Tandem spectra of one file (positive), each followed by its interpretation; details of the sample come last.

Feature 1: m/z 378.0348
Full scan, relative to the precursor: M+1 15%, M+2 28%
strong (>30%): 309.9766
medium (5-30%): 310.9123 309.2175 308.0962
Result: Reads as inorganic or metal-containing ion. A better scan would help confirm this. Confidence 0.78. Eluted at 2282 s. Collision energy 35.

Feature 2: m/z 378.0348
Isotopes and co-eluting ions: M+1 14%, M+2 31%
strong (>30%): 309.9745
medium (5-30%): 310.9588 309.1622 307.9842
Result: Reads as inorganic or metal-containing ion. Confidence 0.80. Eluted at 2284 s. Collision energy 35.

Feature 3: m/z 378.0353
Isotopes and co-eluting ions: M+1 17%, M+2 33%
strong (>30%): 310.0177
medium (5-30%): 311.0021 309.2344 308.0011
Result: Reads as inorganic or metal-containing ion. A better scan would help confirm this. Confidence 0.78. Eluted at 2286 s. Collision energy 35.

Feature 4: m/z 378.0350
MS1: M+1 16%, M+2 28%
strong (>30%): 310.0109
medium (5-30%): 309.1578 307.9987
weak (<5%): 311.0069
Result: Reads as inorganic or metal-containing ion. A better scan would help confirm this. Confidence 0.78. Eluted at 2288 s. Collision energy 35.

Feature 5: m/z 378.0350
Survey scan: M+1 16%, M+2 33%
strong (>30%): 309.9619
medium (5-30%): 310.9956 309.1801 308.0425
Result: Reads as inorganic or metal-containing ion. A better scan would help confirm this. Confidence 0.78. Eluted at 2290 s. Collision energy 35.

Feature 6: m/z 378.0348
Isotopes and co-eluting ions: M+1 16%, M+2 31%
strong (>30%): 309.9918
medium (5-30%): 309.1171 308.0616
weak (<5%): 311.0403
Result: Reads as inorganic or metal-containing ion. A better scan would help confirm this. Confidence 0.78. Eluted at 2292 s. Collision energy 35.

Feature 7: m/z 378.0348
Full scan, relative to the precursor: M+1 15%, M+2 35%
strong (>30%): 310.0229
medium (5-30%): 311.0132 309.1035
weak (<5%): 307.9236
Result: Reads as inorganic or metal-containing ion. A better scan would help confirm this. Confidence 0.78. Eluted at 2293 s. Collision energy 35.

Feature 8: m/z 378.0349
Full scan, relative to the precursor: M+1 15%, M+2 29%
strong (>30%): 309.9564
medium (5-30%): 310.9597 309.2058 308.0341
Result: Reads as inorganic or metal-containing ion. A better scan would help confirm this. Confidence 0.78. Eluted at 2295 s. Collision energy 35.

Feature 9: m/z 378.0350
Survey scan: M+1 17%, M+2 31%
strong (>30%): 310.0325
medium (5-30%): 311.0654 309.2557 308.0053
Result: Reads as inorganic or metal-containing ion. A better scan would help confirm this. Confidence 0.78. Eluted at 2297 s. Collision energy 35.

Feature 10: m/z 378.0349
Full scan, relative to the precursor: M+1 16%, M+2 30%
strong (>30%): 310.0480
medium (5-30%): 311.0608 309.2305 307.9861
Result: Reads as inorganic or metal-containing ion. A better scan would help confirm this. Confidence 0.78. Eluted at 2299 s. Collision energy 35.

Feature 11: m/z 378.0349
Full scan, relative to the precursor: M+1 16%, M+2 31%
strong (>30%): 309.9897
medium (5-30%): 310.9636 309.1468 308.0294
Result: Reads as inorganic or metal-containing ion. A better scan would help confirm this. Confidence 0.78. Eluted at 2301 s. Collision energy 35.

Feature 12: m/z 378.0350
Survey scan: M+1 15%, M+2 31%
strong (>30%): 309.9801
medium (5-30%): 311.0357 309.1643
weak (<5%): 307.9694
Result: Reads as inorganic or metal-containing ion. Confidence 0.80. Eluted at 2303 s. Collision energy 35.

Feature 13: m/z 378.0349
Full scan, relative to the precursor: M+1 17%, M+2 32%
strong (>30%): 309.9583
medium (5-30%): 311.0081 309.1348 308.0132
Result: Reads as inorganic or metal-containing ion. A better scan would help confirm this. Confidence 0.78. Eluted at 2305 s. Collision energy 35.

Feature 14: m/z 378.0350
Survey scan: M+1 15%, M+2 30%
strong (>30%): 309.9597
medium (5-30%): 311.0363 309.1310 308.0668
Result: Reads as inorganic or metal-containing ion. A better scan would help confirm this. Confidence 0.78. Eluted at 2307 s. Collision energy 35.

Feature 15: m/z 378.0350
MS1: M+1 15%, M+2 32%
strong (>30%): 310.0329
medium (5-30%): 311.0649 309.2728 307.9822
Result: Reads as inorganic or metal-containing ion. A better scan would help confirm this. Confidence 0.78. Eluted at 2309 s. Collision energy 35.

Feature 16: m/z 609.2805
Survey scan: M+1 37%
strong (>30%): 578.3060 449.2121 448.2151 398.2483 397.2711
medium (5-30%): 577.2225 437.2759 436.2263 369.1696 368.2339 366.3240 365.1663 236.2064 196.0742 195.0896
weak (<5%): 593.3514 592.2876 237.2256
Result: [M+H]+ of C33H40N2O9; best candidate, uncertain: Reserpine, COC(=O)C1C2CC3c4[nH]c5cc(OC)ccc5c4CCN3CC2CC(OC(=O)c2cc(OC)c(OC)c(OC)c2)C1OC. A better scan would help confirm this. Confidence 0.58. Eluted at 2310 s. Collision energy 35.
Candidates for C33H40N2O9 [M+H]+, with the chance of each: Reserpine, COC(=O)C1C2CC3c4[nH]c5cc(OC)ccc5c4CCN3CC2CC(OC(=O)c2cc(OC)c(OC)c(OC)c2)C1OC 58%; Methoserpidine, COC(=O)C1C2CC3c4[nH]c5ccc(OC)cc5c4CCN3CC2CC(OC(=O)c2cc(OC)c(OC)c(OC)c2)C1OC 3%; other 39%
Peak formulas, by exact mass: 196.0742 = C13H10NO+; 369.1696 = C22H25O5+; 398.2483 = C28H32NO+; 436.2263 = C30H30NO2+; 449.2121 = C31H29O3+

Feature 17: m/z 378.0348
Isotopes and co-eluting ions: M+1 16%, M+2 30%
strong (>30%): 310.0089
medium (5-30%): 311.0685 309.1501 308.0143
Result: Reads as inorganic or metal-containing ion. A better scan would help confirm this. Confidence 0.78. Eluted at 2310 s. Collision energy 35.

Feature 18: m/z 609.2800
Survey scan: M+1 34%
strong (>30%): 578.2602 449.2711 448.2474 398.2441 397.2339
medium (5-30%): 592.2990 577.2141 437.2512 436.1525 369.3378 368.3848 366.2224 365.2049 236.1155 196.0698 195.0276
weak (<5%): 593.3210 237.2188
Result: [M+H]+ of C33H40N2O9; best candidate, uncertain: Reserpine, COC(=O)C1C2CC3c4[nH]c5cc(OC)ccc5c4CCN3CC2CC(OC(=O)c2cc(OC)c(OC)c(OC)c2)C1OC. A better scan would help confirm this. Confidence 0.52. Eluted at 2312 s. Collision energy 35.
Candidates for C33H40N2O9 [M+H]+, with the chance of each: Reserpine, COC(=O)C1C2CC3c4[nH]c5cc(OC)ccc5c4CCN3CC2CC(OC(=O)c2cc(OC)c(OC)c(OC)c2)C1OC 52%; Methoserpidine, COC(=O)C1C2CC3c4[nH]c5ccc(OC)cc5c4CCN3CC2CC(OC(=O)c2cc(OC)c(OC)c(OC)c2)C1OC 18%; other 30%
Peak formulas, by exact mass: 195.0276 = C9H7O5+; 365.2049 = C19H29N2O5+; 366.2224 = C27H28N+; 448.2474 = C28H34NO4+; 449.2711 = C29H37O4+

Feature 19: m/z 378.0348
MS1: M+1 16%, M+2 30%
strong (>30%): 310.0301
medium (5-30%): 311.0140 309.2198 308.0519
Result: Reads as inorganic or metal-containing ion. A better scan would help confirm this. Confidence 0.78. Eluted at 2312 s. Collision energy 35.

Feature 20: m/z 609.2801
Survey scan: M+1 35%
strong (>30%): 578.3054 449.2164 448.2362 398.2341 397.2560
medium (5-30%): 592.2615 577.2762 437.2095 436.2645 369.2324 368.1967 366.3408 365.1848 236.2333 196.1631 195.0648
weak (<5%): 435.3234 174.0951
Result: [M+H]+ of C33H40N2O9; best candidate, uncertain: Reserpine, COC(=O)C1C2CC3c4[nH]c5cc(OC)ccc5c4CCN3CC2CC(OC(=O)c2cc(OC)c(OC)c(OC)c2)C1OC. A better scan would help confirm this. Confidence 0.58. Eluted at 2313 s. Collision energy 35.
Candidates for C33H40N2O9 [M+H]+, with the chance of each: Reserpine, COC(=O)C1C2CC3c4[nH]c5cc(OC)ccc5c4CCN3CC2CC(OC(=O)c2cc(OC)c(OC)c(OC)c2)C1OC 58%; Methoserpidine, COC(=O)C1C2CC3c4[nH]c5ccc(OC)cc5c4CCN3CC2CC(OC(=O)c2cc(OC)c(OC)c(OC)c2)C1OC 3%; other 39%
Peak formulas, by exact mass: 195.0648 = C10H11O4+; 365.1848 = C22H25N2O3+; 369.2324 = C26H29N2+; 398.2341 = C24H32NO4+; 436.2645 = C31H34NO+; 449.2164 = C24H33O8+

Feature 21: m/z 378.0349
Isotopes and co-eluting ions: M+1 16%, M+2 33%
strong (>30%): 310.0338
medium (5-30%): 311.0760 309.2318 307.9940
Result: Reads as inorganic or metal-containing ion. A better scan would help confirm this. Confidence 0.78. Eluted at 2314 s. Collision energy 35.

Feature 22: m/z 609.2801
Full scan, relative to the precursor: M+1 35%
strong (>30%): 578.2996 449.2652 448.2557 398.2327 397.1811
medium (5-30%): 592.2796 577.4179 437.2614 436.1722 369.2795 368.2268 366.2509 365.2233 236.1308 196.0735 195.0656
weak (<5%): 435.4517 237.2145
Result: Best ion formula, uncertain: C33H41N2O9+. A better scan would help confirm this. Confidence 0.75. Eluted at 2315 s. Collision energy 35.
Peak formulas, by exact mass: 195.0656 = C10H11O4+; 369.2795 = C25H37O2+; 397.1811 = C27H25O3+; 398.2327 = C24H32NO4+

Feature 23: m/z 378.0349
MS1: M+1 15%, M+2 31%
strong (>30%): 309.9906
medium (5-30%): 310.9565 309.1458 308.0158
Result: Reads as inorganic or metal-containing ion. A better scan would help confirm this. Confidence 0.78. Eluted at 2316 s. Collision energy 35.

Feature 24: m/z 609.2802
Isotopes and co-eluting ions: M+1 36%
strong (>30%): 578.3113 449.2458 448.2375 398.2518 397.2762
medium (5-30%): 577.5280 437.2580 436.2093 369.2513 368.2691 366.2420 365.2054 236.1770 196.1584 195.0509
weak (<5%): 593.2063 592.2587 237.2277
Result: Best ion formula, uncertain: C33H41N2O9+. A better scan would help confirm this. Confidence 0.75. Eluted at 2317 s. Collision energy 35.
Peak formulas, by exact mass: 195.0509 = C6H11O7+; 365.2054 = C19H29N2O5+; 366.2420 = C24H32NO2+; 437.2580 = C30H33N2O+; 592.2587 = C33H38NO9+

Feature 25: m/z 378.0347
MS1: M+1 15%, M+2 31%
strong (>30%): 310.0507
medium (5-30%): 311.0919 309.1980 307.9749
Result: Reads as inorganic or metal-containing ion. A better scan would help confirm this. Confidence 0.78. Eluted at 2318 s. Collision energy 35.

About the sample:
Listed for the study as a whole: Jatropha curcas, blank sample
Acquired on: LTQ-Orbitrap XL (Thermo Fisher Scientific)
Run details: tissue: fruit; organism: Jatropha curcas; isolate: KDRI2022_SE15_JC0003
Study: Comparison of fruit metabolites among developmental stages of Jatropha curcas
